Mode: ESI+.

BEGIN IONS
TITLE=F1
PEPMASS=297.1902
236.140 105 C12H18N3O2+
227.160 120
226.154 560 C11H20N3O2+
210.137 83
209.130 215 C11H17N2O2+
208.145 999 C11H18N3O+
192.120 83
191.119 938 C11H15N2O+
182.017 72
179.117 89
167.120 689
164.125 142
163.125 717
144.084 94
END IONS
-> Ion formula probably C14H25N4O3+. This scan alone may not settle the call. Estimated probability 0.79. Eluted at 77 s.

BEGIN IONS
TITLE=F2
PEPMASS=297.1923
237.134 95 C11H17N4O2+
226.156 801 C11H20N3O2+
210.127 104
209.145 160
209.121 190
208.145 999 C11H18N3O+
192.119 106
191.119 741 C11H15N2O+
167.121 443
167.081 125 C8H11N2O2+
164.125 120
163.124 640 C10H15N2+
120.083 249
103.058 136
END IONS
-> Ion formula probably C14H25N4O3+. This scan alone may not settle the call. Estimated probability 0.79. Eluted at 79 s.

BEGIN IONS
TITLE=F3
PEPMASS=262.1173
205.098 54 C11H13N2O2+
189.064 79
188.070 999 C11H10NO2+
171.097 93
170.061 273 C11H8NO+
160.078 74
159.092 310 C10H11N2+
146.061 710 C9H8NO+
144.084 284
142.067 59
132.082 189 C9H10N+
130.067 64 C9H8N+
118.070 77
104.057 99
END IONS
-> [M+H]+ of C13H15N3O3; a weak lead is Glycyl-tryptophan, NCC(=O)NC(Cc1c[nH]c2ccccc12)C(=O)O or something close to it. Likely class: Carboxylic acids and derivatives. Estimated probability 0.69. Eluted at 97 s.
Chance of each structure for C13H15N3O3 [M+H]+: Glycyl-tryptophan, NCC(=O)NC(Cc1c[nH]c2ccccc12)C(=O)O, p=0.69; other, p=0.31

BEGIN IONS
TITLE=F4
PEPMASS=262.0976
262.097 999 C16H12N3O+ precursor
249.090 34
236.092 52
235.086 234 C15H11N2O+
234.104 14 C15H12N3+
221.107 21
220.095 23
219.091 150 C15H11N2+
218.080 40
217.075 213 C15H9N2+
207.093 25 C14H11N2+
206.086 26
136.066 14
120.079 15
END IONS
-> Tentatively 10H-indolo[3,2-b]quinoline-11-carboxamide, NC(=O)c1c2ccccc2nc2c1[nH]c1ccccc12 (C16H11N3O, [M+H]+). Estimated probability 0.51. Eluted at 173 s.
Chance of each structure for C16H11N3O [M+H]+: 10H-indolo[3,2-b]quinoline-11-carboxamide, NC(=O)c1c2ccccc2nc2c1[nH]c1ccccc12, p=0.51; other, p=0.49

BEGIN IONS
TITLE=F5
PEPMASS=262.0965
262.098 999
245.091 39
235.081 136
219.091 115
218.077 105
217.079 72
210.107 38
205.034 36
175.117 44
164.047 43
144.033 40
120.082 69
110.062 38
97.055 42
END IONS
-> Ion formula probably C16H12N3O+. This scan alone may not settle the call. Eluted at 176 s.

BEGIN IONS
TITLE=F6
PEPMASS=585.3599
558.021 354
475.998 90
353.212 117
272.158 243 C7H22N5O6+
255.154 102
254.149 486 C12H20N3O3+
231.094 106
229.158 112
216.140 144 C14H18NO+
215.140 999 C10H19N2O3+
173.127 92
171.116 164 C13H15+
155.120 171
136.079 105
END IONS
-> Likely formula C27H48N6O8 ([M+H]+, ion C27H49N6O8+). Likely class: Polypeptides. This scan alone may not settle the call. Estimated probability 0.90. Eluted at 180 s.

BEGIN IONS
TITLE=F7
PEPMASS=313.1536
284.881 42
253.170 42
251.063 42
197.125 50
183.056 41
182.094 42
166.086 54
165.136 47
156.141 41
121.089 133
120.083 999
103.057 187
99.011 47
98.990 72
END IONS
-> [M+H]+ of C18H20N2O3; a weak lead is Phe-Phe, NC(Cc1ccccc1)C(=O)NC(Cc1ccccc1)C(=O)O or something close to it. Much of the strong signal is not assigned to this ion. Eluted at 183 s.

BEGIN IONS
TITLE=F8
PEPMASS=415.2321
303.152 187
302.149 999 C16H20N3O3+
256.142 28
211.146 77 C11H19N2O2+
206.100 26
205.099 302 C11H13N2O2+
189.073 38
188.072 422 C11H10NO2+
183.150 127 C10H19N2O+
159.094 61 C10H11N2+
146.061 35
126.058 20
98.062 28
END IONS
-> [M+H]+ of C22H30N4O4; a weak lead is CCC(C)C(N)C(=O)N1CCCC1C(=O)NC(Cc1c[nH]c2ccccc12)C(=O)O or something close to it. Likely class: Carboxylic acids and derivatives. Estimated probability 0.52. Eluted at 201 s.
Chance of each structure for C22H30N4O4 [M+H]+: CCC(C)C(N)C(=O)N1CCCC1C(=O)NC(Cc1c[nH]c2ccccc12)C(=O)O, p=0.24; CC(C)CC(N)C(=O)N1CCCC1C(=O)NC(Cc1c[nH]c2ccccc12)C(=O)O, p=0.16; other, p=0.60

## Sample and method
Sample origin: Bacillus subtilis
Mass spectrometer: maXis
Run details: strain: EA-CB0015; genotype: morphotype T
Title: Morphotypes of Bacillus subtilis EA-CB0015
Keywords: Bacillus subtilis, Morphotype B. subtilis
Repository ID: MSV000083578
